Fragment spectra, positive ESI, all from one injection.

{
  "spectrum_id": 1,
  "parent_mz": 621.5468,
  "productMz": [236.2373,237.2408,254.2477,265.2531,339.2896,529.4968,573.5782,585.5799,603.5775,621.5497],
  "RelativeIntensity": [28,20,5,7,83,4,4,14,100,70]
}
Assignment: The ion is C39H73O5+. Much of the strong signal is not assigned to this ion. It comes off at 8.0 min.

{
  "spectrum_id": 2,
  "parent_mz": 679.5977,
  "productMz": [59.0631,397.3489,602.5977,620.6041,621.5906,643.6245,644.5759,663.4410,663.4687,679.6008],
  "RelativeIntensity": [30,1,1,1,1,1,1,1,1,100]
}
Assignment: The ion is C41H79N2O5+. Another ion of the same compound would help confirm this. It comes off at 8.0 min.

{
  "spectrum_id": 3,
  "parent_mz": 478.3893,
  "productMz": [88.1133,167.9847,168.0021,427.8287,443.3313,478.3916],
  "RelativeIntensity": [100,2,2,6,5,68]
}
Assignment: Ion formula probably C29H52NO4+. This scan alone may not settle the call. It comes off at 8.1 min.

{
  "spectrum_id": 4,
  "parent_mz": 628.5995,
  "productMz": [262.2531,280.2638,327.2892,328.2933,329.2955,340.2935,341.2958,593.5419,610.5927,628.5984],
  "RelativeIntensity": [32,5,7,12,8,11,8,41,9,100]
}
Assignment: Ion formula probably C42H78NO2+. Another ion of the same compound would help confirm this. It comes off at 8.1 min.

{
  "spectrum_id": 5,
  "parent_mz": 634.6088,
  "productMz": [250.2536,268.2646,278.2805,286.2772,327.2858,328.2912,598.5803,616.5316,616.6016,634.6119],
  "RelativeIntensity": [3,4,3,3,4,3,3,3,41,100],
  "label": ["C17H32N+","C17H34NO+","","","","","","","C41H78NO2+","precursor"]
}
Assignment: Probably Cer 41:2;O2, C41H79NO3, as [M+H]+. It comes off at 8.1 min.

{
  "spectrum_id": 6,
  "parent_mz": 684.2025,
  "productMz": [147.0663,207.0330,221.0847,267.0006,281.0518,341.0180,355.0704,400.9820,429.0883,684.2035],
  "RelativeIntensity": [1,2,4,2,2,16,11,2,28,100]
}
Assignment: Reads as siloxane background ion. It comes off at 8.1 min.

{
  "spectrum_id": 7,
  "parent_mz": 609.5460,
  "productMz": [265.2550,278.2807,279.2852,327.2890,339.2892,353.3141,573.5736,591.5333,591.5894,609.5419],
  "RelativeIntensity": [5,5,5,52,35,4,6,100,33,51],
  "label": ["","","","C20H39O3+","C21H39O3+","","","C38H71O4+","","precursor"]
}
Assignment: Ion formula probably C38H73O5+. This scan alone may not settle the call. It comes off at 8.1 min.

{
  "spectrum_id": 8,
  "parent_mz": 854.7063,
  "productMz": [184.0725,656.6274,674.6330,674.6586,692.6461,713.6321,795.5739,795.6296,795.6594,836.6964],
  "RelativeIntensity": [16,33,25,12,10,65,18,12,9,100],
  "label": ["C9H12O4+•","","C40H84NO6+","C48H84N+","","C43H85O7+","","C47H87O9+","","C50H94NO8+"]
}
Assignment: Ion formula probably C50H96NO9+. It comes off at 8.3 min.

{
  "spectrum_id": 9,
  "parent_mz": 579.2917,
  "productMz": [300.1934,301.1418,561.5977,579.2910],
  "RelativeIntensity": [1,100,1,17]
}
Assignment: Ion formula probably C32H44NaO8+. It comes off at 8.3 min.

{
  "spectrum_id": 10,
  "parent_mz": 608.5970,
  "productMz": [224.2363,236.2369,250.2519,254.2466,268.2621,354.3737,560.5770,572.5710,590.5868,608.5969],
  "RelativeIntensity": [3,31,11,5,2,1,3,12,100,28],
  "label": ["","C16H30N+","C17H32N+","C16H32NO+","","","","","C39H76NO2+","precursor"]
}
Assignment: A weak lead: Cer 39:1;O2, C39H77NO3, [M+H]+. It comes off at 8.3 min.

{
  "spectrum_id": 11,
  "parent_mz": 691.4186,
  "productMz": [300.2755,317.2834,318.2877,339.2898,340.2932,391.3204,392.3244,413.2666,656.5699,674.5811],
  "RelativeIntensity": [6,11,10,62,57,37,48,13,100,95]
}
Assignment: Ion formula probably C40H60NaO8+. This scan alone may not settle the call. It comes off at 8.3 min.

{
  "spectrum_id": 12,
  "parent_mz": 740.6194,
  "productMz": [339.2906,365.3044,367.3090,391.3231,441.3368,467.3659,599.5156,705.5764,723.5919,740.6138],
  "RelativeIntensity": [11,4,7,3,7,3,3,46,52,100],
  "label": ["C21H39O3+","C23H41O3+","","","C29H45O3+","","","","C47H79O5+","precursor"]
}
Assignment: Ion formula probably C47H82NO5+. It comes off at 8.3 min.

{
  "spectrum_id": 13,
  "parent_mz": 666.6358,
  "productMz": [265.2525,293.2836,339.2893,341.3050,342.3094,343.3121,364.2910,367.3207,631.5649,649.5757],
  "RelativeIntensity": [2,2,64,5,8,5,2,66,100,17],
  "label": ["","","C21H39O3+","C21H41O3+","","","","C23H43O3+","",""]
}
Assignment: The ion is C42H84NO4+. It comes off at 8.5 min.

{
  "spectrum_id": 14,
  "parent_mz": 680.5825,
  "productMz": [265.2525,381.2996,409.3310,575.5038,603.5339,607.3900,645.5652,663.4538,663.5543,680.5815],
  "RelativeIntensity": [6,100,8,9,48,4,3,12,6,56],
  "label": ["C18H33O+","C23H41O4+","C25H45O4+","C37H67O4+","C39H71O4+","","","","C41H75O6+","precursor"]
}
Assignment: Ion formula probably C41H78NO6+. It comes off at 8.5 min.

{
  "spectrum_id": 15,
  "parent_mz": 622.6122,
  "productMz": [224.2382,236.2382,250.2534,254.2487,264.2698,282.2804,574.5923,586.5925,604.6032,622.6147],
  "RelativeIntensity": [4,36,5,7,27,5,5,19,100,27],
  "label": ["","C16H30N+","C17H32N+","C16H32NO+","C18H34N+","C18H36NO+","C39H76NO+","C40H76NO+","C40H78NO2+","precursor"]
}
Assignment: A weak lead: Cer 40:1;O2, C40H79NO3, [M+H]+. It comes off at 8.5 min.

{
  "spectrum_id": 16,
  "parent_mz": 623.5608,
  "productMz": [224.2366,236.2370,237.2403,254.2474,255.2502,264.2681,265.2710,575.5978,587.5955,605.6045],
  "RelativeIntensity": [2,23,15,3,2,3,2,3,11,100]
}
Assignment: The ion is C39H75O5+. Much of the strong signal is not assigned to this ion. It comes off at 8.5 min.

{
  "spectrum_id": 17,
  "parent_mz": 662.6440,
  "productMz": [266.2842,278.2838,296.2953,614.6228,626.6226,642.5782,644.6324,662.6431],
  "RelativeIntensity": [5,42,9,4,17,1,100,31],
  "label": ["C18H36N+","C19H36N+","C19H38NO+","","C43H80NO+","","C43H82NO2+","precursor"]
}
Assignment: A weak lead: Cer 43:2;O2, C43H83NO3, [M+H]+. It comes off at 8.6 min.

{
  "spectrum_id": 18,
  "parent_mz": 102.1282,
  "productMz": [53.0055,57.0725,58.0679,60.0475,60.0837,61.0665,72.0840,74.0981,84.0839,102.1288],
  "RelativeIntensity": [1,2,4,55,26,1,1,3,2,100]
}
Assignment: Ion formula probably C6H16N+. It comes off at 8.6 min.

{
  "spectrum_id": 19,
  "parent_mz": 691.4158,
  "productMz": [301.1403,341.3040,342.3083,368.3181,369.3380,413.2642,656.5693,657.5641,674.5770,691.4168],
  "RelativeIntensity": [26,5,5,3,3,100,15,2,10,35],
  "label": ["C16H22NaO4+","C21H41O3+","","","","C24H38NaO4+","","","","precursor"]
}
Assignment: Ion C40H60NaO8+, likely [M+Na]+ of C40H60O8; structure open. It comes off at 8.6 min.

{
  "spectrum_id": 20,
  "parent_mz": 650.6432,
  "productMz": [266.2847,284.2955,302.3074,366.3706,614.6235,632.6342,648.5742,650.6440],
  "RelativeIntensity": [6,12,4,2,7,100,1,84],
  "label": ["C18H36N+","C18H38NO+","","","C42H80NO+","C42H82NO2+","","precursor"]
}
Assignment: A weak lead: Cer 42:1;O2, C42H83NO3, [M+H]+. It comes off at 8.7 min.

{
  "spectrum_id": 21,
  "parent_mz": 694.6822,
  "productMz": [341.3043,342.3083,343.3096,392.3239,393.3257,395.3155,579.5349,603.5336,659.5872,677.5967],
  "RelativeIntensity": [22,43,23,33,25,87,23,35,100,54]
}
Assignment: Reads as inorganic or metal-containing ion. This scan alone may not settle the call. It comes off at 8.7 min.

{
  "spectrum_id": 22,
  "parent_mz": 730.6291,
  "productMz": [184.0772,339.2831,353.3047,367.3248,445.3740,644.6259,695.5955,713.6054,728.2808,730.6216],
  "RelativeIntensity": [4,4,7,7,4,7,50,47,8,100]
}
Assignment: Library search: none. Formula: undetermined. Mass differences fit NH3 to 713.6054, H2O + NH3 to 695.5955. It comes off at 8.7 min.

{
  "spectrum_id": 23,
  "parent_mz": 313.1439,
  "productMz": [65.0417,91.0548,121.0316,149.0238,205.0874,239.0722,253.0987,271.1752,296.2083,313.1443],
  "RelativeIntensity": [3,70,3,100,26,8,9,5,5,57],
  "label": ["","C7H7+","","C8H5O3+","C12H13O3+","","","","","precursor"]
}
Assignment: Likely Benzyl butyl phthalate, CCCCOC(=O)c1ccccc1C(=O)OCc1ccccc1 or a close isomer (C19H20O4, [M+H]+). It comes off at 8.7 min.
Possible structures for C19H20O4 [M+H]+ (probability): Benzyl butyl phthalate, CCCCOC(=O)c1ccccc1C(=O)OCc1ccccc1 45%; something else 55%

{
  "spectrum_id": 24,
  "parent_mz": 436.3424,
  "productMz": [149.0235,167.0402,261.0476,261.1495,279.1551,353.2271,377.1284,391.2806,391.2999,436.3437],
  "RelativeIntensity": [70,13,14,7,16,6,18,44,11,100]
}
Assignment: The ion is C26H46NO4+. This scan alone may not settle the call. It comes off at 8.7 min.

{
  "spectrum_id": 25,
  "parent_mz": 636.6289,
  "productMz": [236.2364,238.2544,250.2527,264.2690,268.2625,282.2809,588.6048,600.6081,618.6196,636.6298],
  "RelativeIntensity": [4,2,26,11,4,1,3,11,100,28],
  "label": ["","","C17H32N+","C18H34N+","","","","C41H78NO+","C41H80NO2+","precursor"]
}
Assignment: A weak lead: Cer 41:1;O2, C41H81NO3, [M+H]+. It comes off at 8.7 min.

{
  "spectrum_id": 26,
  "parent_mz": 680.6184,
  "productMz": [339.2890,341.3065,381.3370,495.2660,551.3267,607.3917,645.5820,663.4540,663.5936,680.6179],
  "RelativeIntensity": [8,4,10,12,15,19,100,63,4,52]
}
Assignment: Ion formula probably C42H82NO5+. It comes off at 8.8 min.

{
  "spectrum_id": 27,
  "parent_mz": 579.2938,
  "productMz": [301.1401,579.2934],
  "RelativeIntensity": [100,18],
  "label": ["C16H22NaO4+","precursor"]
}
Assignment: The ion is C32H44NaO8+. This scan alone may not settle the call. It comes off at 8.8 min.

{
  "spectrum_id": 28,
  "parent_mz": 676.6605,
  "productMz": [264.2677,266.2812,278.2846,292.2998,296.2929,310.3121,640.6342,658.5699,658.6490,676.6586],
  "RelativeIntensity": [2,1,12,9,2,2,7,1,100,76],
  "label": ["","","C19H36N+","C20H38N+","","","","","C44H84NO2+","precursor"]
}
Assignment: A weak lead: Cer 44:2;O2, C44H85NO3, [M+H]+. It comes off at 8.8 min.

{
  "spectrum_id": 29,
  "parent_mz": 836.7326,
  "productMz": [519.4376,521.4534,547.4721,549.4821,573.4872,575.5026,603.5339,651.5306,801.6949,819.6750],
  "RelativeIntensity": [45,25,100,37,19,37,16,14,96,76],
  "label": ["C33H59O4+","C33H61O4+","C35H63O4+","","","C37H67O4+","C39H71O4+","","C51H93O6+",""]
}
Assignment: Ion C51H98NO7+, likely [M+NH4]+ of C51H94O7; structure open. It comes off at 8.8 min.

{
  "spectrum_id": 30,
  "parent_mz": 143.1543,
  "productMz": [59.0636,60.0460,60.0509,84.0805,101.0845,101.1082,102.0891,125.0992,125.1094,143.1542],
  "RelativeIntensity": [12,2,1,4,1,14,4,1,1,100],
  "label": ["","","","C5H10N+","","C5H13N2+","","","","precursor"]
}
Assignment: Ion C8H19N2+, likely [M+H]+ of C8H18N2; structure open. Class: Organonitrogen compounds. It comes off at 8.8 min.
Possible structures for C8H18N2 [M+H]+ (probability): N,N'-di(propan-2-yl)ethene-1,2-diamine, CC(C)NC=CNC(C)C 6%; N,N'-di(propan-2-yl)ethanimidamide, CC(=NC(C)C)NC(C)C 6%; something else 88%

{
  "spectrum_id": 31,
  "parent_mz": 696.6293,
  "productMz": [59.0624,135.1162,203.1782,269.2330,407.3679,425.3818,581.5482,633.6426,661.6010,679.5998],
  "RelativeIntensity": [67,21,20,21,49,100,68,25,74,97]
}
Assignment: The ion is C46H82NO3+. This scan alone may not settle the call. It comes off at 8.8 min.

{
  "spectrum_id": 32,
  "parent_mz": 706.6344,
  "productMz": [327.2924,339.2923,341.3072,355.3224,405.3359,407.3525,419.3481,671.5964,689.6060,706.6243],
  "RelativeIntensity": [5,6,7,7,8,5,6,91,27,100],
  "label": ["","","","C22H43O3+","C26H45O3+","C26H47O3+","","C44H79O4+","C44H81O5+",""]
}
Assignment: Ion formula probably C44H84NO5+. It comes off at 8.8 min.

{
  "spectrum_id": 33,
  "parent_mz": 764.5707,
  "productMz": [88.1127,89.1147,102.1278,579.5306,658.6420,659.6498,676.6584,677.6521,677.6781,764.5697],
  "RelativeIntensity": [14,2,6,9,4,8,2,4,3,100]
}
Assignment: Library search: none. Formula: undetermined. By mass alone: 102.1278 C6H16N+, 88.1127 C5H14N+. It comes off at 8.9 min.

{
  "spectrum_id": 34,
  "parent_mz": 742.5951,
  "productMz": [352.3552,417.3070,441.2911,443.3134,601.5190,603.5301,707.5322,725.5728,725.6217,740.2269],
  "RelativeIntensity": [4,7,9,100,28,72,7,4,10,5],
  "label": ["C23H46NO+","","","C28H43O4+","C39H69O4+","","","C46H77O6+","",""]
}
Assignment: Ion C46H80NO6+, likely [M+NH4]+ of C46H76O6; structure open. It comes off at 9.0 min.
Possible structures for C46H76O6 [M+NH4]+ (probability): 1,3-bis[[(Z)-octadec-9-enoyl]oxy]propan-2-yl benzoate, CCCCCCCCC=CCCCCCCCC(=O)OCC(COC(=O)CCCCCCCC=CCCCCCCCC)OC(=O)c1ccccc1 14%; CCCCCCCCC=CCCCCCCCC(=O)OCC(COC(=O)c1ccccc1)OC(=O)CCCCCCCC=CCCCCCCCC (in silico) 13%; CCCCCCCCC=CCCCCCCCC(=O)OCC(COc1ccc(C=O)cc1)OC(=O)CCCCCCCC=CCCCCCCCC 5%; something else 68%

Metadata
Species: Homo sapiens
Sample metadata: genotype: non-targeting shRNA control; strain: HuH-7 Lok; time: 24 h; treatment: oleic acid 200 uM; method: positive mode QTOF lipidomics; material: cultured hepatoma cells; medium: delipidated serum DMEM
Study: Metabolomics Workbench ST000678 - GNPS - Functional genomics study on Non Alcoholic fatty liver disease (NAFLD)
Keywords: Metabolomics Workbench, ST000678, MS analysis
